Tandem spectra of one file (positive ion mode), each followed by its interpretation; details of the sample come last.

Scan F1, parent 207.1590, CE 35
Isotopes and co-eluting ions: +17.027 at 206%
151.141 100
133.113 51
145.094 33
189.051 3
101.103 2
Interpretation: Best ion formula, uncertain: C10H23O4+. This scan alone may not settle the call. Much of the strong signal is not assigned to this ion. tR 16.0 min.

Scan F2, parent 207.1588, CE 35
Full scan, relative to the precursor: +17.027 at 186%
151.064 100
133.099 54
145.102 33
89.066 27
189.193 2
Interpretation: Best ion formula, uncertain: C10H23O4+. This scan alone may not settle the call. Much of the strong signal is not assigned to this ion. tR 16.0 min.

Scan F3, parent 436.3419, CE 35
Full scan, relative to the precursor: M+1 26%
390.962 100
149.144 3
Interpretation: Best ion formula, uncertain: C26H46NO4+. Much of the strong signal is not assigned to this ion. tR 7.6 min.

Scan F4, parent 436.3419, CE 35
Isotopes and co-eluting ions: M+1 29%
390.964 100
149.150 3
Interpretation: Best ion formula, uncertain: C26H46NO4+. Much of the strong signal is not assigned to this ion. tR 7.9 min.

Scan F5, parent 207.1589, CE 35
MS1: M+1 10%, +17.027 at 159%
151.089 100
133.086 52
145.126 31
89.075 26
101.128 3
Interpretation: Best ion formula, uncertain: C10H23O4+. Much of the strong signal is not assigned to this ion. tR 15.7 min.

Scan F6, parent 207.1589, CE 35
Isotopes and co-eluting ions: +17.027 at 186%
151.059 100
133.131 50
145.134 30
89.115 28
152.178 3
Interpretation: Best ion formula, uncertain: C10H23O4+. This scan alone may not settle the call. Much of the strong signal is not assigned to this ion. tR 15.9 min.

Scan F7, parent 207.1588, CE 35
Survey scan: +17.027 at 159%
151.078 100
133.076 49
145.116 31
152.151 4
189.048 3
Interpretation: Best ion formula, uncertain: C10H23O4+. This scan alone may not settle the call. Much of the strong signal is not assigned to this ion. tR 16.2 min.

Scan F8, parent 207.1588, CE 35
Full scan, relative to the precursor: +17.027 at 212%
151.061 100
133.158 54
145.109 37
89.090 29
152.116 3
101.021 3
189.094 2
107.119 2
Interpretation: Best ion formula, uncertain: C10H23O4+. This scan alone may not settle the call. Much of the strong signal is not assigned to this ion. tR 16.0 min.

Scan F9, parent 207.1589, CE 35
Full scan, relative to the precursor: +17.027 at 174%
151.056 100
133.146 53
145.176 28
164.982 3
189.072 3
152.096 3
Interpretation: Best ion formula, uncertain: C10H23O4+. This scan alone may not settle the call. Much of the strong signal is not assigned to this ion. tR 16.1 min.

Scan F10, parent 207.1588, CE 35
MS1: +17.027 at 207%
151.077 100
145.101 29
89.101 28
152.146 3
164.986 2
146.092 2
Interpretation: Best ion formula, uncertain: C10H23O4+. This scan alone may not settle the call. Much of the strong signal is not assigned to this ion. tR 16.1 min.

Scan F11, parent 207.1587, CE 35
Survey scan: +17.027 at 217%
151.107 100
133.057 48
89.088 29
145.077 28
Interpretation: Best ion formula, uncertain: C10H23O4+. This scan alone may not settle the call. Much of the strong signal is not assigned to this ion. tR 15.9 min.

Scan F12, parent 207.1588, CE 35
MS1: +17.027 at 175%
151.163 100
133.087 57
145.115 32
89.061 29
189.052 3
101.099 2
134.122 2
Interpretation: Likely formula C10H22O4 ([M+H]+, ion C10H23O4+). Much of the strong signal is not assigned to this ion. tR 16.1 min.

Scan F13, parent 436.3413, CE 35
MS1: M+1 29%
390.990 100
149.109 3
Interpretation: Best ion formula, uncertain: C26H46NO4+. Much of the strong signal is not assigned to this ion. tR 7.7 min.

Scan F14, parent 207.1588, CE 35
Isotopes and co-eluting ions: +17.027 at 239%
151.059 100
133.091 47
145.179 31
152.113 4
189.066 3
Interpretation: Best ion formula, uncertain: C10H23O4+. This scan alone may not settle the call. Much of the strong signal is not assigned to this ion. tR 15.9 min.

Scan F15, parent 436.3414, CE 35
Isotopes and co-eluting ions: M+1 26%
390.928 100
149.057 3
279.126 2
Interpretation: Best ion formula, uncertain: C26H46NO4+. Much of the strong signal is not assigned to this ion. tR 7.8 min.

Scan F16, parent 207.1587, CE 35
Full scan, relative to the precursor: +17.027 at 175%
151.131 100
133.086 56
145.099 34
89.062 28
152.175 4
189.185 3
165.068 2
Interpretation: Best ion formula, uncertain: C10H23O4+. Much of the strong signal is not assigned to this ion. tR 13.7 min.

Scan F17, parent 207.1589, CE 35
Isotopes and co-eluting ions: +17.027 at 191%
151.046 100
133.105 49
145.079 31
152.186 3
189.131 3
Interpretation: Best ion formula, uncertain: C10H23O4+. This scan alone may not settle the call. Much of the strong signal is not assigned to this ion. tR 16.0 min.

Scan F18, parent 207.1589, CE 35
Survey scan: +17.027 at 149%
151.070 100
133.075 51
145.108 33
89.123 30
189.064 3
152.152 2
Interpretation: Best ion formula, uncertain: C10H23O4+. This scan alone may not settle the call. Much of the strong signal is not assigned to this ion. tR 16.2 min.

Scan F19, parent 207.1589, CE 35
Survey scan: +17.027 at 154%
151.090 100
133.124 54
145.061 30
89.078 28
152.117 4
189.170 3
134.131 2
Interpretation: Best ion formula, uncertain: C10H23O4+. This scan alone may not settle the call. Much of the strong signal is not assigned to this ion. tR 16.0 min.

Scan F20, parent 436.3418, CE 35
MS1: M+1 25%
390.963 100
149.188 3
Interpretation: Best ion formula, uncertain: C26H46NO4+. Much of the strong signal is not assigned to this ion. tR 7.8 min.

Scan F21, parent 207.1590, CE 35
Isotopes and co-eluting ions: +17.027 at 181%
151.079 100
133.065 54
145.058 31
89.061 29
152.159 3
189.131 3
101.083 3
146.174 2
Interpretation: Best ion formula, uncertain: C10H23O4+. This spectrum alone may not be enough to confirm it. Much of the strong signal is not assigned to this ion. tR 14.4 min.

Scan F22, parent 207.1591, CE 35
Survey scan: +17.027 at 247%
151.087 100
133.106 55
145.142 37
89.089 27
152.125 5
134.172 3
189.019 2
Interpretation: Best ion formula, uncertain: C10H23O4+. This scan alone may not settle the call. Much of the strong signal is not assigned to this ion. tR 15.9 min.

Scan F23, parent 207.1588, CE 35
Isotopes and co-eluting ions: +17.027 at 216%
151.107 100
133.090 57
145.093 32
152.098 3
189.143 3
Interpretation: Best ion formula, uncertain: C10H23O4+. This scan alone may not settle the call. Much of the strong signal is not assigned to this ion. tR 16.1 min.

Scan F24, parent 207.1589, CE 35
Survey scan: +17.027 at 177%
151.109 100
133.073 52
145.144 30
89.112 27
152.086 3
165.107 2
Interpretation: Best ion formula, uncertain: C10H23O4+. This scan alone may not settle the call. Much of the strong signal is not assigned to this ion. tR 16.1 min.

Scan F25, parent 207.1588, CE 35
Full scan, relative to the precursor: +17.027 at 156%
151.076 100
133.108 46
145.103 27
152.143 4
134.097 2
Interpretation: Best ion formula, uncertain: C10H23O4+. This scan alone may not settle the call. Much of the strong signal is not assigned to this ion. tR 16.0 min.

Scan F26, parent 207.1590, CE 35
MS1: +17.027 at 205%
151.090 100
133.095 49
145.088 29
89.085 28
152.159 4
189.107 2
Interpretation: Best ion formula, uncertain: C10H23O4+. This scan alone may not settle the call. Much of the strong signal is not assigned to this ion. tR 15.9 min.

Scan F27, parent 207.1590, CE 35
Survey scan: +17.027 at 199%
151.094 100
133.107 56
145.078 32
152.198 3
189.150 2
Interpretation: Best ion formula, uncertain: C10H23O4+. This scan alone may not settle the call. Much of the strong signal is not assigned to this ion. tR 16.1 min.

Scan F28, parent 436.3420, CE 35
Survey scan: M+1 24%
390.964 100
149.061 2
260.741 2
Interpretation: Best ion formula, uncertain: C26H46NO4+. Much of the strong signal is not assigned to this ion. tR 7.8 min.

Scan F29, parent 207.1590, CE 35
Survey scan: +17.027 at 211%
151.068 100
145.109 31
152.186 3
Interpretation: Best ion formula, uncertain: C10H23O4+. This scan alone may not settle the call. Much of the strong signal is not assigned to this ion. tR 16.2 min.

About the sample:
Acquired on: LTQ-FT (Thermo Fisher Scientific)
Sample: blank injection
Title: Lotus japonicus flower metabolite analysis
Accession: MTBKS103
